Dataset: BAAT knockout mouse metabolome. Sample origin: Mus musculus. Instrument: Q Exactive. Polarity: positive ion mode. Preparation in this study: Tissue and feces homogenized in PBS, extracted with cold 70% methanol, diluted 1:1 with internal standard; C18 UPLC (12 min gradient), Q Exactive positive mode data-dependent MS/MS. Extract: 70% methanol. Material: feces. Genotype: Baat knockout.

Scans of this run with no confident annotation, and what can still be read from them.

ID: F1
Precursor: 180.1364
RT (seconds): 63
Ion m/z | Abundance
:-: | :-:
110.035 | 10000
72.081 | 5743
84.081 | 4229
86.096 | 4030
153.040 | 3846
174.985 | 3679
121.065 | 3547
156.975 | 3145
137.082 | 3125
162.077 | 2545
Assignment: Fragments with one fitting formula: 121.065 C8H9O+, 86.096 C5H12N+, 84.081 C5H10N+, 72.081 C4H10N+. Often a marker: 86.096 (leucine or isoleucine immonium), 84.081 (lysine or pipecolate immonium); isomers are possible.

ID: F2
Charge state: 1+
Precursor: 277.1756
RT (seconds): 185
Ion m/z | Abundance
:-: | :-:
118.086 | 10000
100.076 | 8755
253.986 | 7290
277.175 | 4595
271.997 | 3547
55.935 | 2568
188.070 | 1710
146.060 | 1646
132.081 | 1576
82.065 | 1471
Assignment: Fragments with one fitting formula: 118.086 C5H12NO2+, 100.076 C5H10NO+, 82.065 C5H8N+.

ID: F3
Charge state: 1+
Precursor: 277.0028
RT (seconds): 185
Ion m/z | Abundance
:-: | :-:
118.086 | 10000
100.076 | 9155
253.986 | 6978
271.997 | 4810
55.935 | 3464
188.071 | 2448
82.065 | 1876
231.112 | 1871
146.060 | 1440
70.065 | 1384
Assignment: Reads as iron adduct ion (FeC11H11NO4+). Estimated probability 0.75.

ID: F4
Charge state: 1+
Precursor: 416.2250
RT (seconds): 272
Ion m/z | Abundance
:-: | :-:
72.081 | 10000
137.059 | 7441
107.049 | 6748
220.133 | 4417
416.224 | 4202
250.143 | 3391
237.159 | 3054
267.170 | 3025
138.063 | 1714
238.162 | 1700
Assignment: Likely formula C23H30N2O5 ([M+H]+, ion C23H31N2O5+). Likely class: Phenols. The selected precursor is its M+1 isotope peak. Estimated probability 0.88.

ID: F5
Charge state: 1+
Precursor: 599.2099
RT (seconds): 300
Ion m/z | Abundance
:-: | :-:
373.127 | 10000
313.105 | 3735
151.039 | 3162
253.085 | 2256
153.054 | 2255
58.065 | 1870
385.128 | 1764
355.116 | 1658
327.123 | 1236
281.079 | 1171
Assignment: Tentative composition C31H35O12+. Estimated probability 0.78.

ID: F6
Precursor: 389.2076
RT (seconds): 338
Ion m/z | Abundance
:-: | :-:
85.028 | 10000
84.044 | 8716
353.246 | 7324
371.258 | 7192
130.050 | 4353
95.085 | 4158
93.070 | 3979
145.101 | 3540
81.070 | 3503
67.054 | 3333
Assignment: Fragments with one fitting formula: 145.101 C11H13+, 130.050 C5H8NO3+, 95.085 C7H11+, 93.070 C7H9+, 85.028 C4H5O2+, 84.044 C4H6NO+, 81.070 C6H9+, 67.054 C5H7+. Often a marker: 84.044 (glutamate or glutamine fragment); isomers are possible.

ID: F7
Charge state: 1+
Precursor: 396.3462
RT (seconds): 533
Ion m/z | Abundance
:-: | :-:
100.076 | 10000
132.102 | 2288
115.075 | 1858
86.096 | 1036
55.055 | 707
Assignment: A weak lead: FA 18:1 amide of leucine, C24H45NO3, [M+H]+. Estimated probability 0.67.
